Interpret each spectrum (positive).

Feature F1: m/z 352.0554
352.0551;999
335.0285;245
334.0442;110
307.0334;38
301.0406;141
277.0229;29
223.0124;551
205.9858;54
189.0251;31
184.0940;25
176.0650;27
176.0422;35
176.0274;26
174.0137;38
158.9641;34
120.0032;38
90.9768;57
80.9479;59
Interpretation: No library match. No confident formula. Neutral losses: NH3 to 335.0285, H2O to 334.0442, C5H7NO3 to 223.0124.

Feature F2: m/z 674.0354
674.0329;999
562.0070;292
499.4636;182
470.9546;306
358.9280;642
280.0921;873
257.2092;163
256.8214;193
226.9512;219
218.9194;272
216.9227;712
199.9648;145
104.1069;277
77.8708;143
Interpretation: Reads as inorganic or metal-containing ion.

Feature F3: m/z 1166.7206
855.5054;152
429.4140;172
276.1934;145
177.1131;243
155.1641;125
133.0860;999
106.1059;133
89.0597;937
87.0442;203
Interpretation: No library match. No confident formula. By mass alone: 133.0860 C6H13O3+, 89.0597 C4H9O2+, 87.0442 C4H7O2+. Often a marker: 133.0860 (polyethylene glycol unit), 89.0597 (polyethylene glycol unit); isomers are possible.

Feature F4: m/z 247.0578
247.0578;143 "C6H16O8P+ precursor"
173.0211;979 "C3H10O6P+"
98.9843;999 "H4O4P+"
Interpretation: [M+H]+ of C6H15O8P, probably glycero-3-phospho-(1'-glycerol), O=P(O)(OCC(O)CO)OCC(O)CO.
Possible structures for C6H15O8P [M+H]+ (probability): glycero-3-phospho-(1'-glycerol), O=P(O)(OCC(O)CO)OCC(O)CO (72%); O=P(O)(OCC(O)CO)OC(CO)CO (4%); something else (24%)

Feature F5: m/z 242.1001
242.0999;999 "C9H17NNaO5+ precursor"
224.0894;64 "C9H15NNaO4+"
223.9908;36
199.9910;17
181.9800;8
153.0523;53 "C6H10NaO3+"
144.9849;12
116.9922;25
112.0370;54 "C3H7NNaO2+"
104.0084;20
71.9822;9
62.9820;46
Interpretation: [M+Na]+ of C9H17NO5; best candidate, uncertain: pantothenic acid, CC(C)(CO)C(O)C(=O)NCCC(=O)O. Class: Organooxygen compounds.
Possible structures for C9H17NO5 [M+Na]+ (probability): pantothenic acid, CC(C)(CO)C(O)C(=O)NCCC(=O)O (67%); CC(C)(CO)C(O)C(=O)OCCC(N)=O (4%); 3-[(2,4-dihydroxy-4-methylpentanoyl)amino]propanoic acid, CC(C)(O)CC(O)C(=O)NCCC(=O)O (4%); something else (25%)

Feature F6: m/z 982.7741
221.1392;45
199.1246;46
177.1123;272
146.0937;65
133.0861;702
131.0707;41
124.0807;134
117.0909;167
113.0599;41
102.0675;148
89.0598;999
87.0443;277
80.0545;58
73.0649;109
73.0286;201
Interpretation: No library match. No confident formula. By mass alone: 133.0861 C6H13O3+, 117.0909 C6H13O2+, 89.0598 C4H9O2+, 87.0443 C4H7O2+, 73.0649 C4H9O+, 73.0286 C3H5O2+. Often a marker: 133.0861 (polyethylene glycol unit), 89.0598 (polyethylene glycol unit); isomers are possible.

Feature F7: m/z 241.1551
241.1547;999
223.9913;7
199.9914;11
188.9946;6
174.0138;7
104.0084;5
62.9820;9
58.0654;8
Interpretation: Ion formula probably C12H21N2O3+. The call may need more than this one scan.

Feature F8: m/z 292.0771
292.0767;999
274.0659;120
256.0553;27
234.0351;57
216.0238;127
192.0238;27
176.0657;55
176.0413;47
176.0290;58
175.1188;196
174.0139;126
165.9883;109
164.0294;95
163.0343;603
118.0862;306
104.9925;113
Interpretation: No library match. No confident formula. Neutral losses: H2O to 274.0659, C5H7NO3 to 163.0343.

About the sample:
Source: Homo sapiens
MS platform: Thermo Q Exactive Orbitrap
Strain: LNCaP AI
Extract: butanol-methanol (1:1)
Method: positive polarity, reversed-phase C18
Material: LNCaP AI cells
This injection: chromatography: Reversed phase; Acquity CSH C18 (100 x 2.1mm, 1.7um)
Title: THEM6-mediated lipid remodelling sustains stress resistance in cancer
